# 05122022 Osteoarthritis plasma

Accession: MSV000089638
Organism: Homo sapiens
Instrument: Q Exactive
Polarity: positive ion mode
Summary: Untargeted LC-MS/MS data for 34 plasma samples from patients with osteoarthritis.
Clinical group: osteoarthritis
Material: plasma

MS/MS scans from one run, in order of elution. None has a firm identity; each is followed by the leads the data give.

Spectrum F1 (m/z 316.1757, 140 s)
vs [50-100%]: m/z 154.1227 [C9H16NO+] 196.1332 [C11H18NO2+] 220.1330 [C13H18NO2+]
s [15-50%]: m/z 166.1223 [C10H16NO+] 262.1438 [C15H20NO3+] 313.2851
m [4-15%]: m/z 84.0048 97.0280 [C5H5O2+] 137.9666 232.1348 250.1441 [C14H20NO3+] 280.1547 [C15H22NO4+] 316.1774 [C15H26NO6+ precursor]
Assignment: Likely formula C15H25NO6 ([M+H]+, ion C15H26NO6+).

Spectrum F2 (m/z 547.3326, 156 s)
vs [50-100%]: m/z 89.0598 [C4H9O2+ (piece *CCOCCO)] 133.0861 [C6H13O3+ (piece *CCOCCOCCO)]
m [4-15%]: m/z 87.0441 [C4H7O2+] 109.0401 302.9871
Assignment: [M+H]+ of C24H50O13, probably dodecaethylene glycol, OCCOCCOCCOCCOCCOCCOCCOCCOCCOCCOCCOCCO. Likely class: Organooxygen compounds.
Possible structures for C24H50O13 [M+H]+ (probability): dodecaethylene glycol, OCCOCCOCCOCCOCCOCCOCCOCCOCCOCCOCCOCCO, p=83%; not listed, p=17%

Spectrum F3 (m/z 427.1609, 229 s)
vs [50-100%]: m/z 209.1173 [C12H17O3+]
s [15-50%]: m/z 251.1280 [C14H19O4+] 313.3899
m [4-15%]: m/z 66.9999 85.0289 [C4H5O2+] 126.0621 158.0302 401.3856
Assignment: Composition C20H27O10+; not identified further. A better scan would help confirm this.

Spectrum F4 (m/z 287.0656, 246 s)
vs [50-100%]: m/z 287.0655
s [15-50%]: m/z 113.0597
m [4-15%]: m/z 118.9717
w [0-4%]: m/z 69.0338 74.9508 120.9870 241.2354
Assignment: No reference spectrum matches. No confident formula. Fragments with one fitting formula: 113.0597 C6H9O2+, 69.0338 C4H5O+.

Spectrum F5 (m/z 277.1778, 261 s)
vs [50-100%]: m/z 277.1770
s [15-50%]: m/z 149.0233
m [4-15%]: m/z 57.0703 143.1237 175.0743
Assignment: Tentative composition C15H26NaO3+.

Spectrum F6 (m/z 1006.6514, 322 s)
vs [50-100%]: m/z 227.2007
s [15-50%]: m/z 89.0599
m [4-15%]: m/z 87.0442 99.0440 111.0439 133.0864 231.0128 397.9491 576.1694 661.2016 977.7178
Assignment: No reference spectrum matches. No confident formula. Fragments with one fitting formula: 133.0864 C6H13O3+, 111.0439 C6H7O2+, 99.0440 C5H7O2+, 89.0599 C4H9O2+, 87.0442 C4H7O2+. Possible markers: 89.0599 (polyethylene glycol unit).

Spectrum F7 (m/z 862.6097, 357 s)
vs [50-100%]: m/z 255.2319 [C16H31O2+]
s [15-50%]: m/z 89.0598 [C4H9O2+]
m [4-15%]: m/z 133.0863 [C6H13O3+] 256.2352
w [0-4%]: m/z 51.0415 65.8913 87.0441 177.1126 302.9190 411.8956 684.4876
Assignment: Likely CCCCCCCCCCCCCC(=O)OCCOCCOCCOCCOCCOCCOCCOCCOCCOCCOCCOCCOCCOCCO or a close isomer (C42H84O16, [M+NH4]+). Likely class: Fatty Acyls.
Possible structures for C42H84O16 [M+NH4]+ (probability): CCCCCCCCCCCCCC(=O)OCCOCCOCCOCCOCCOCCOCCOCCOCCOCCOCCOCCOCCOCCO, p=77%; not listed, p=23%

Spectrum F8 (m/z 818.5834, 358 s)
vs [50-100%]: m/z 255.2319 [C16H31O2+]
s [15-50%]: m/z 89.0599 [C4H9O2+]
m [4-15%]: m/z 87.0442 [C4H7O2+] 133.0857 [C6H13O3+] 256.2353
w [0-4%]: m/z 54.0188 71.0859 147.8969 177.1131 299.2583 348.6802
Assignment: Likely CCCCCCCCCCCCCC(=O)OCCOCCOCCOCCOCCOCCOCCOCCOCCOCCOCCOCCOCCO or a close isomer (C40H80O15, [M+NH4]+). Likely class: Fatty Acyls.
Possible structures for C40H80O15 [M+NH4]+ (probability): CCCCCCCCCCCCCC(=O)OCCOCCOCCOCCOCCOCCOCCOCCOCCOCCOCCOCCOCCO, p=77%; not listed, p=23%

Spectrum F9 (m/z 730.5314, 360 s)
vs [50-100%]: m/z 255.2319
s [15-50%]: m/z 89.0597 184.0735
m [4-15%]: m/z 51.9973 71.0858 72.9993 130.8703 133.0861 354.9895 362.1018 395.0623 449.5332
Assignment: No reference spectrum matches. No confident formula. Fragments with one fitting formula: 133.0861 C6H13O3+, 89.0597 C4H9O2+, 71.0858 C5H11+. Possible markers: 89.0597 (polyethylene glycol unit).

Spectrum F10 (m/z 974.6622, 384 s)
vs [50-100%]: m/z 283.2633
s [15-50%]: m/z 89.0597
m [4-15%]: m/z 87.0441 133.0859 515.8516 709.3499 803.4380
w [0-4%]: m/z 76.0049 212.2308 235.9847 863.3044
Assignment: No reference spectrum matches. No confident formula. Fragments with one fitting formula: 133.0859 C6H13O3+, 89.0597 C4H9O2+, 87.0441 C4H7O2+. Possible markers: 89.0597 (polyethylene glycol unit).
